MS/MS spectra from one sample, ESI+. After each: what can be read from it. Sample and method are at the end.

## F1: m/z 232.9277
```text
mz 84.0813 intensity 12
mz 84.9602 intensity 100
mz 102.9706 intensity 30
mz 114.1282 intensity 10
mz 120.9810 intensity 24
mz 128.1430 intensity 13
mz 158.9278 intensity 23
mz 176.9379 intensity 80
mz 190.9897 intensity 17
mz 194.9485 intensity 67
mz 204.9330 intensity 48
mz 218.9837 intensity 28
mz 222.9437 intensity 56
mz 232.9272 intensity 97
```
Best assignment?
Likely inorganic or metal-containing ion. Estimated probability 0.80. Elutes at 1.6 min.

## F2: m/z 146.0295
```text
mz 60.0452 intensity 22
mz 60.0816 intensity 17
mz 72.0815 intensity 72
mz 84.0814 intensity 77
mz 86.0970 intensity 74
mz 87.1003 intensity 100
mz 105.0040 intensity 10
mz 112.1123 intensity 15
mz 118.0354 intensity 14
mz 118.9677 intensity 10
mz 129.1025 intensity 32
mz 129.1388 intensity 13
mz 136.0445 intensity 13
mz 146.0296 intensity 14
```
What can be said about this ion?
Mass differences fit CO to 118.0354. Elutes at 1.7 min.

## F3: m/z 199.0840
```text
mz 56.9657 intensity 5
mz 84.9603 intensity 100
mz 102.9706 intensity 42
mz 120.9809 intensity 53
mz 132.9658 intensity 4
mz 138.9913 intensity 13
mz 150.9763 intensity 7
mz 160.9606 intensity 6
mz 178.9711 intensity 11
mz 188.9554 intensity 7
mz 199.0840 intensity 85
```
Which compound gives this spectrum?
Composition C7H16KN2O2+; not identified further. This ion alone may not settle the call. Some main peaks are unassigned, so the spectrum may be mixed. Elutes at 1.7 min.

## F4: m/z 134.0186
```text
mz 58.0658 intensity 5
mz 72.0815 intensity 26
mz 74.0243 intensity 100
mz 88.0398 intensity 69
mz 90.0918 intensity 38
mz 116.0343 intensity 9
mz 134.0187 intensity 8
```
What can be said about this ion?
No confident match or formula. Elutes at 1.7 min.

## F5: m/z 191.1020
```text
mz 62.0609 intensity 66 "C2H8NO+"
mz 74.0245 intensity 11 "C2H4NO2+"
mz 74.0607 intensity 54 "C3H8NO+"
mz 84.0450 intensity 41 "C4H6NO+"
mz 88.0398 intensity 29 "C3H6NO2+"
mz 102.0552 intensity 10 "C4H8NO2+ (loss of C3H7NO2)"
mz 116.0344 intensity 11 "C4H6NO3+ (loss of C3H9NO)"
mz 120.0656 intensity 60 "C4H10NO3+ (loss of C3H5NO)"
mz 128.0706 intensity 100 "C6H10NO2+ (loss of CH5NO2)"
mz 130.0500 intensity 23 "C5H8NO3+ (loss of C2H7NO)"
mz 134.0446 intensity 59 "C4H8NO4+ (loss of C3H7N)"
mz 173.0919 intensity 22 "C7H13N2O3+ (loss of H2O)"
mz 174.0758 intensity 49 "C7H12NO4+ (loss of NH3)"
mz 191.1023 intensity 30 "precursor"
```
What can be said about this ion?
Likely formula C7H14N2O4 ([M+H]+, ion C7H15N2O4+). Estimated probability 0.78. Elutes at 1.8 min.

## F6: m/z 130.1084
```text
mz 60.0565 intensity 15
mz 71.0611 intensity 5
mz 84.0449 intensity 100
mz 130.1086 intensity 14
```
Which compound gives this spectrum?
Likely formula C4H11N5 ([M+H]+, ion C4H12N5+). Some main peaks are unassigned, so the spectrum may be mixed. Elutes at 1.8 min.

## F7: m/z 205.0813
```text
mz 76.0400 intensity 8 "C2H6NO2+"
mz 84.0450 intensity 61 "C4H6NO+"
mz 102.0553 intensity 34 "C4H8NO2+"
mz 124.0393 intensity 8 "C6H6NO2+ (loss of CH7NO3)"
mz 127.0583 intensity 9
mz 130.0498 intensity 100 "C5H8NO3+ (loss of C2H5NO2)"
mz 139.0584 intensity 24
mz 141.0655 intensity 14 "C6H9N2O2+ (loss of CH2O2 + H2O)"
mz 145.0696 intensity 8
mz 148.0602 intensity 85 "C5H10NO4+ (loss of C2H3NO)"
mz 159.0762 intensity 15 "C6H11N2O3+ (loss of CH2O2)"
mz 170.0445 intensity 59 "C7H8NO4+ (loss of H2O + NH3)"
mz 187.0706 intensity 21
mz 205.0819 intensity 15 "precursor"
```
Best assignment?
[M+H]+ of C7H12N2O5; probably glycyl-glutamate, NCC(=O)NC(CCC(=O)O)C(=O)O or a near isomer. Estimated probability 0.73. Elutes at 1.8 min.
Ranked candidates for C7H12N2O5 [M+H]+: glycyl-glutamate, NCC(=O)NC(CCC(=O)O)C(=O)O, p=0.73; not listed, p=0.27

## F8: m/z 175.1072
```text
mz 58.0659 intensity 4 "C3H8N+"
mz 60.0564 intensity 7
mz 70.0659 intensity 76 "C4H8N+"
mz 71.0692 intensity 7
mz 112.0759 intensity 100 "C6H10NO+ (loss of CH5NO2)"
mz 116.0707 intensity 17 "C5H10NO2+ (loss of C2H5NO)"
mz 129.1020 intensity 7 "C6H13N2O+ (loss of CH2O2)"
mz 175.1074 intensity 17 "precursor"
```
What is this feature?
Likely formula C7H14N2O3 ([M+H]+, ion C7H15N2O3+). Likely class: Carboxylic acids and derivatives. Estimated probability 0.79. Elutes at 1.9 min.

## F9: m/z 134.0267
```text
mz 74.0244 intensity 31 "C2H4NO2+ (loss of C2H4S)"
mz 88.0221 intensity 100 "C3H6NS+ (loss of CH2O2)"
mz 88.0398 intensity 21 "C3H6NO2+ (loss of CH2S)"
mz 134.0269 intensity 24 "precursor"
```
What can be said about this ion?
Likely Thiazolidine-4-carboxylic acid, O=C(O)C1CSCN1 (C4H7NO2S, [M+H]+). Estimated probability 0.83. Elutes at 2.0 min.
Ranked candidates for C4H7NO2S [M+H]+: Thiazolidine-4-carboxylic acid, O=C(O)C1CSCN1, p=0.83; 2-amino-4-sulfanylidenebutanoic acid, NC(CC=S)C(=O)O, p=0.05; not listed, p=0.12

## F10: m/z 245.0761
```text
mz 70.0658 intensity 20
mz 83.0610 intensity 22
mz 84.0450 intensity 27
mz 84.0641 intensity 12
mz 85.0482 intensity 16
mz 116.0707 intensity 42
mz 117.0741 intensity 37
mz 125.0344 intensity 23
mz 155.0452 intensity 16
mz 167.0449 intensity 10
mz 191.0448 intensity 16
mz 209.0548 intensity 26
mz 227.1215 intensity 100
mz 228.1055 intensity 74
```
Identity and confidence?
Composition C9H13N2O6+; not identified further. Elutes at 2.1 min.

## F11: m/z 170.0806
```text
mz 96.0811 intensity 10 "C6H10N+ (loss of C2H2O3)"
mz 110.0717 intensity 10
mz 111.0442 intensity 4 "C6H7O2+ (loss of C2H5NO)"
mz 124.0757 intensity 100 "C7H10NO+ (loss of CH2O2)"
mz 126.0915 intensity 12 "C7H12NO+ (loss of CO2)"
mz 127.0333 intensity 8
mz 128.0708 intensity 13 "C6H10NO2+ (loss of C2H2O)"
mz 141.0406 intensity 6
mz 142.0450 intensity 20
mz 142.0860 intensity 17 "C7H12NO2+ (loss of CO)"
mz 152.0702 intensity 28 "C8H10NO2+ (loss of H2O)"
mz 153.0127 intensity 7
mz 156.0765 intensity 12
mz 170.0806 intensity 21 "precursor"
```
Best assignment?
Likely formula C8H11NO3 ([M+H]+, ion C8H12NO3+). Estimated probability 0.70. Elutes at 2.1 min.

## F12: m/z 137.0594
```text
mz 91.0547 intensity 70 "C7H7+ (loss of CH2O2)"
mz 109.0650 intensity 5 "C7H9O+ (loss of CO)"
mz 119.0492 intensity 45 "C8H7O+ (loss of H2O)"
mz 137.0596 intensity 100 "precursor"
```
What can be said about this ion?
[M+H]+ of C8H8O2; best candidate, uncertain: Phenylacetic acid, O=C(O)Cc1ccccc1. Estimated probability 0.69. Elutes at 2.2 min.
Ranked candidates for C8H8O2 [M+H]+: Phenylacetic acid, O=C(O)Cc1ccccc1, p=0.69; 2'-Hydroxyacetophenone, CC(=O)c1ccccc1O, p=0.05; 3,4-Dihydroxystyrene, C=Cc1ccc(O)c(O)c1, p=0.04; not listed, p=0.22

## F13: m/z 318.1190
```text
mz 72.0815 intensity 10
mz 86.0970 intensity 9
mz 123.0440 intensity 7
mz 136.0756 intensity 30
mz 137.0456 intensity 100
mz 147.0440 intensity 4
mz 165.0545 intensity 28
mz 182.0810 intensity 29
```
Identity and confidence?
Ranked ion formulas (unconfirmed): C14H16N5O4+ (score 0.55, explains 87%). If right, neutral C14H15N5O4, [M+H]+. Under C14H16N5O4+: main product ions: 182.0810 C9H12NO3+, 165.0545 C9H9O3+, 147.0440 C9H7O2+, 137.0456 C5H5N4O+, 136.0756 C8H10NO+, 123.0440 C7H7O2+, 72.0815 C4H10N+. Elutes at 2.3 min.

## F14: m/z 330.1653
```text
mz 70.0658 intensity 26 "C4H8N+"
mz 72.0815 intensity 46 "C4H10N+"
mz 116.0706 intensity 100 "C5H10NO2+"
mz 156.9959 intensity 7
mz 169.0972 intensity 8 "C8H13N2O2+"
mz 215.1017 intensity 9
mz 231.0970 intensity 20
```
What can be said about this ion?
[M+H]+ of C14H23N3O6; a weak lead is Val-Asp-Pro, CC(C)C(N)C(=O)NC(CC(=O)O)C(=O)N1CCCC1C(=O)O or something close to it. Likely class: Carboxylic acids and derivatives. Estimated probability 0.53. Elutes at 3.8 min.
Ranked candidates for C14H23N3O6 [M+H]+: Val-Asp-Pro, CC(C)C(N)C(=O)NC(CC(=O)O)C(=O)N1CCCC1C(=O)O, p=0.45; not listed, p=0.55

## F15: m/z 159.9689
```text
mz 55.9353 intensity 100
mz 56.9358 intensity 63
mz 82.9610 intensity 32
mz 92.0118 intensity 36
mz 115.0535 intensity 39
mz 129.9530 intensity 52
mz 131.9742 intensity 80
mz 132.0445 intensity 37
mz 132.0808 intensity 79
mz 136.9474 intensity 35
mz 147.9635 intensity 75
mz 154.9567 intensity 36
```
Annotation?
Likely inorganic or metal-containing ion. Estimated probability 0.65. Elutes at 3.9 min.

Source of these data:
Instrument: Q Exactive
Material: sewage sludge
Method: iterative inclusion list acquisition
Project: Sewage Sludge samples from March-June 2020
